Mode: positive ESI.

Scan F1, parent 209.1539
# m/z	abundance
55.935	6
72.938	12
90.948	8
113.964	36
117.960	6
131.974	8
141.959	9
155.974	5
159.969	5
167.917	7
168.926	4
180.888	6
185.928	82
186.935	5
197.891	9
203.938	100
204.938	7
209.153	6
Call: Best ion formula, uncertain: C13H21O2+. A better scan would help confirm this. Much of the strong signal is not assigned to this ion. RT 0.2 min.

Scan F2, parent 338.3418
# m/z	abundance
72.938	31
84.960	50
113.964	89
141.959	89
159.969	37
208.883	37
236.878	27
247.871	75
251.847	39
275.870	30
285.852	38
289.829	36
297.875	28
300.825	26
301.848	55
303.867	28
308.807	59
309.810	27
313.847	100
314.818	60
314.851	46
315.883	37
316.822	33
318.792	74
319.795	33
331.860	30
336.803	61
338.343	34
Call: The ion is C22H44NO+. A better scan would help confirm this. Much of the strong signal is not assigned to this ion. RT 0.2 min.

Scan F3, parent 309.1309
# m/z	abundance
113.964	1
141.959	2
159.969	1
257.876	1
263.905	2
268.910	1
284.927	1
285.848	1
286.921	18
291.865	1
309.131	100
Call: Best ion formula, uncertain: C14H22NaO6+. This ion alone may not settle the call. RT 0.3 min.

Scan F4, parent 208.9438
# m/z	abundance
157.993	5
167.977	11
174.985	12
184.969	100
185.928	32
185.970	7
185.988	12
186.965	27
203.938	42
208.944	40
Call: Likely inorganic or metal-containing ion. Estimated probability 0.80. RT 0.3 min.

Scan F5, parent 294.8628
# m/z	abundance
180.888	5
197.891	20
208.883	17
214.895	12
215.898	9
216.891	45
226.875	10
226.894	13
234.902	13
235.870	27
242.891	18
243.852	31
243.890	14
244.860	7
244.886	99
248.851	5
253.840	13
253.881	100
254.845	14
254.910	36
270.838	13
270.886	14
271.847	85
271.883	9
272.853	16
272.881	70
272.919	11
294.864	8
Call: Likely inorganic or metal-containing ion. Estimated probability 0.80. RT 0.3 min.

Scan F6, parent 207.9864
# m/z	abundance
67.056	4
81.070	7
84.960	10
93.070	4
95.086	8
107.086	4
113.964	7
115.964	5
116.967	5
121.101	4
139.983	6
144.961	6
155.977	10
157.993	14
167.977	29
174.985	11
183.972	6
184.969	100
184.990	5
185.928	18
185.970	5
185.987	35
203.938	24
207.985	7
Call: Likely inorganic or metal-containing ion. Estimated probability 0.80. RT 0.3 min.

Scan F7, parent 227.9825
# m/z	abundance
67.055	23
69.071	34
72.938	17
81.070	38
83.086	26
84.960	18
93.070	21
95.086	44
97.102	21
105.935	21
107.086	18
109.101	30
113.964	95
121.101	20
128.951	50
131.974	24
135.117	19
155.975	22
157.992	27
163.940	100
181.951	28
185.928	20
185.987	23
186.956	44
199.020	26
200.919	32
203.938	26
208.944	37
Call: Likely inorganic or metal-containing ion. A better scan would help confirm this. Estimated probability 0.78. RT 0.4 min.

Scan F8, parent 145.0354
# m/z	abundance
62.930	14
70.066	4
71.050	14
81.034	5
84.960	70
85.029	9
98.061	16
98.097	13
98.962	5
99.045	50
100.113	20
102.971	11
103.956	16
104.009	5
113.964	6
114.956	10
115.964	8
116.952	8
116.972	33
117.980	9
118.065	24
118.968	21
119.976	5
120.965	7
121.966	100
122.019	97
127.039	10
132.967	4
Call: No confident formula. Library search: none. RT 0.4 min.

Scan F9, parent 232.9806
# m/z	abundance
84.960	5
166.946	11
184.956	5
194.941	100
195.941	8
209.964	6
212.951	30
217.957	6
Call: Likely inorganic or metal-containing ion. Estimated probability 0.80. RT 0.6 min.

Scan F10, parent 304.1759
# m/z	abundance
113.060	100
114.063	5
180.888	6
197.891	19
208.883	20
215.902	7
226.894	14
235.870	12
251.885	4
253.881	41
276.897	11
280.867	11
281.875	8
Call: [M+NH4]+ of C14H22O6; best candidate, uncertain: C=C(C)C(=O)OCCOCCOCCOC(=O)C(=C)C. Much of the strong signal is not assigned to this ion. RT 0.7 min.

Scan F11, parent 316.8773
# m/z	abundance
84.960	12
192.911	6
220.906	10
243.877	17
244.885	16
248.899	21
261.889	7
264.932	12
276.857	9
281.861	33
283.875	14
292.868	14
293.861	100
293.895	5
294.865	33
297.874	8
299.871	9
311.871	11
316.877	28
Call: Likely inorganic or metal-containing ion. Estimated probability 0.80. RT 1.0 min.

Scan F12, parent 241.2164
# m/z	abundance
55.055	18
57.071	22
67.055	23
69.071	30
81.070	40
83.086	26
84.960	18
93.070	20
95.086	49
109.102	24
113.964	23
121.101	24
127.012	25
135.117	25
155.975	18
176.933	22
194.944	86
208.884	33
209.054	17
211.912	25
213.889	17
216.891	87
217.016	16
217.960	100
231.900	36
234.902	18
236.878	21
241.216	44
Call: The ion is C15H29O2+. Much of the strong signal is not assigned to this ion. RT 1.2 min.

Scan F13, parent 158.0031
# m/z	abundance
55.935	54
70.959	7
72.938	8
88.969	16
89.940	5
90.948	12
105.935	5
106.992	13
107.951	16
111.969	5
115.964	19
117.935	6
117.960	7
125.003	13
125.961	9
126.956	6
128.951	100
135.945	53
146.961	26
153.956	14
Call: Likely inorganic or metal-containing ion. Estimated probability 0.80. RT 1.3 min.

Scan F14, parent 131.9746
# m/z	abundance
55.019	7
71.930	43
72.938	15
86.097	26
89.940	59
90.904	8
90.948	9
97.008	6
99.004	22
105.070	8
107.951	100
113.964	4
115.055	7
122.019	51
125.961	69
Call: Likely inorganic or metal-containing ion. Estimated probability 0.80. RT 1.4 min.

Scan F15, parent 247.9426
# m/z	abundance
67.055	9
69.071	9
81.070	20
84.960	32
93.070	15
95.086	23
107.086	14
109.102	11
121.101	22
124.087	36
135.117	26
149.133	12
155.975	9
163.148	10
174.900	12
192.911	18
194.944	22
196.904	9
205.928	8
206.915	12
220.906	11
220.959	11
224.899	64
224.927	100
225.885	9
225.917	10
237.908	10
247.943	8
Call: Likely inorganic or metal-containing ion. Estimated probability 0.80. RT 1.6 min.

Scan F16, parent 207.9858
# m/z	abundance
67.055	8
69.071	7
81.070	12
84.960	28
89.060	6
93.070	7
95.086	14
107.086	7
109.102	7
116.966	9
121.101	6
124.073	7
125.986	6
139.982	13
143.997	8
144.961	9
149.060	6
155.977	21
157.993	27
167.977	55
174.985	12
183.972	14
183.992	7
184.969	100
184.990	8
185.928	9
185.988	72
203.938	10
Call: No confident formula. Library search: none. RT 1.9 min.

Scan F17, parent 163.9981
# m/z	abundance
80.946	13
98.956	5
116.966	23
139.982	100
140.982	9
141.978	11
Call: Likely inorganic or metal-containing ion. Estimated probability 0.80. RT 1.9 min.

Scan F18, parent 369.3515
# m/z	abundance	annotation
69.071	16	C5H9+
71.086	6	C5H11+
73.048	12
81.070	23	C6H9+
83.086	18	C6H11+
91.058	15
93.070	12	C7H9+
95.086	41	C7H11+
97.102	17	C7H13+
107.086	13	C8H11+
109.101	38	C8H13+
121.102	17	C9H13+
123.117	15	C9H15+
133.101	6	C10H13+
135.117	32	C10H15+
147.117	49	C11H15+
149.133	16	C11H17+
161.133	45	C12H17+
175.148	18	C13H19+
189.163	11	C14H21+
203.180	6	C15H23+
215.179	12	C16H23+
232.929	10
243.211	10	C18H27+
259.242	10	C19H31+
285.010	23
355.070	13
369.352	100	C27H45+ (precursor)
Call: [M+H-2H2O]+ of C27H48O2; a weak lead is 5-beta-cholestan-3-beta,6-beta-diol, CC(C)CCCC(C)C1CCC2C3CC(O)C4CC(O)CCC4(C)C3CCC12C or something close to it. Class: Steroids and steroid derivatives. Estimated probability 0.66. RT 2.1 min.

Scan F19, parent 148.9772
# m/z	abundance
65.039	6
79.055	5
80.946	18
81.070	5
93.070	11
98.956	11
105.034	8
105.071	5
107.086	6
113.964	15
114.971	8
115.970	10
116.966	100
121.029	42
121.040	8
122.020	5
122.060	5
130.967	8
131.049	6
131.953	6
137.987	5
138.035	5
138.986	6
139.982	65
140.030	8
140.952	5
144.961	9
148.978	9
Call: Likely inorganic or metal-containing ion. Estimated probability 0.80. RT 2.1 min.

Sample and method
Instrument: Q Exactive
Run type: blank
Method: polar-C18, positive PRM, Q Exactive Plus
Title: Massive UTEP BB Pos PRM 04192019
MassIVE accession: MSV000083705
